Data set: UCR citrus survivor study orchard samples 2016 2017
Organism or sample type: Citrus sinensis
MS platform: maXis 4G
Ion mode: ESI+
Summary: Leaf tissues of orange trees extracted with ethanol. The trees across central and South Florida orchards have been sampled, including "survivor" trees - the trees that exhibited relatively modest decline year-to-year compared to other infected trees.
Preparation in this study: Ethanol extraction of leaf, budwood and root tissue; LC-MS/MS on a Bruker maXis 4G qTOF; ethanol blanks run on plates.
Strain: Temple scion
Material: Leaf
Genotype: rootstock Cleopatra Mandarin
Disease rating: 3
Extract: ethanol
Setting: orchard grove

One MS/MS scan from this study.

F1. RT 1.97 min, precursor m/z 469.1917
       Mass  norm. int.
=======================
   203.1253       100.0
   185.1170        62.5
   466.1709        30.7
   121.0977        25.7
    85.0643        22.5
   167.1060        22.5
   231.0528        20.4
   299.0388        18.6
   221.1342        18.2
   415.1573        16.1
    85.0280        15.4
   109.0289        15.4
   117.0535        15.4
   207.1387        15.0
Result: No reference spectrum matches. No confident formula. Mass differences fit 3 H2O to 415.1573. Fragments with one fitting formula: 117.0535 C5H9O3+, 85.0280 C4H5O2+.
